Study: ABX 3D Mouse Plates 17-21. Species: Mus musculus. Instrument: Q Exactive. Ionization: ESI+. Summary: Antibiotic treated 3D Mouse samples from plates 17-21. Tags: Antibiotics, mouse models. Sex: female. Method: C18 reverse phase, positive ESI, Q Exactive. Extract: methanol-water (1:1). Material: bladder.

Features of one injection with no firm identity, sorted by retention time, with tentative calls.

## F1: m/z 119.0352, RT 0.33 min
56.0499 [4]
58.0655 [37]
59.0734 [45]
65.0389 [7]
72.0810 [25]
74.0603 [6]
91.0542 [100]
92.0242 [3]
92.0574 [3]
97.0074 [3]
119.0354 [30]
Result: The ion is C5H3N4+. Another ion of the same compound would help confirm this.

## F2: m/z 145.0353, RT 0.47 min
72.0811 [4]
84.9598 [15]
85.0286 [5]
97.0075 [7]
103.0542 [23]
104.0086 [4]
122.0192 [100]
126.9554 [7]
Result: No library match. No formula scored well.

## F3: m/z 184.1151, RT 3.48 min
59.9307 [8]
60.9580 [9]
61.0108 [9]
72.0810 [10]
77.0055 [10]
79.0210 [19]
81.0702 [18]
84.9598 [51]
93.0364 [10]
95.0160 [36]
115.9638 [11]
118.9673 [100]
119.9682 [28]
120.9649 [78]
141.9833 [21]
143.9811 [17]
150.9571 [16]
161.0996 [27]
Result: Ion formula probably C10H18NS+. A better scan would help confirm this. Much of the strong signal is not assigned to this ion.

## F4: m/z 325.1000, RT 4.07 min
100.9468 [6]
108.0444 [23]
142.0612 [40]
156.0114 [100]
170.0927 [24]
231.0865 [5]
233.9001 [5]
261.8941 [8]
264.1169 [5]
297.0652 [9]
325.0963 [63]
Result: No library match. No formula scored well.

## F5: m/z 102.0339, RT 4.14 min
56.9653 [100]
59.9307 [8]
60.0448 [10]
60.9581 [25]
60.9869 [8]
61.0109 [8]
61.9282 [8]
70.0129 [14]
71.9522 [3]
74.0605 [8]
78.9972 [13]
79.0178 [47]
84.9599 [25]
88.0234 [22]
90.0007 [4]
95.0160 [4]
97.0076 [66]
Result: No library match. No formula scored well.

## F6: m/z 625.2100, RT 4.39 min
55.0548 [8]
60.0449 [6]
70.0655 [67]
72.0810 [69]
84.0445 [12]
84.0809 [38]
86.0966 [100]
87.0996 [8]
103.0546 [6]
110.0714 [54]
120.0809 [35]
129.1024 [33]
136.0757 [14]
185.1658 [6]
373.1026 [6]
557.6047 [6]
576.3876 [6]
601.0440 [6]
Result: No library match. No formula scored well.

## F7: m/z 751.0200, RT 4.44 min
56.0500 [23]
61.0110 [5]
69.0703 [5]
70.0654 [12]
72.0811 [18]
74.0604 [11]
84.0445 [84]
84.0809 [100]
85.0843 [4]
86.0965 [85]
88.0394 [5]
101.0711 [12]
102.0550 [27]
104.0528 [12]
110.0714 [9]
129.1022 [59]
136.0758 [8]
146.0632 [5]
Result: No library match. No formula scored well.

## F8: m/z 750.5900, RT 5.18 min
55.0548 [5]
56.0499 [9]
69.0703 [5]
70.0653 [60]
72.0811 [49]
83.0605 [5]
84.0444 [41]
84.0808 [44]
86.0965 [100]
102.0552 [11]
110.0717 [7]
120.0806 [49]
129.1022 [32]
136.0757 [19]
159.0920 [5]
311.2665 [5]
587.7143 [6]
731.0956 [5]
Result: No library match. No formula scored well.

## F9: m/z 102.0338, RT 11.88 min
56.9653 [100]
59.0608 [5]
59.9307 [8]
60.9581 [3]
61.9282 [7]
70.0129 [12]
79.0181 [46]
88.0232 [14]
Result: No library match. No formula scored well.
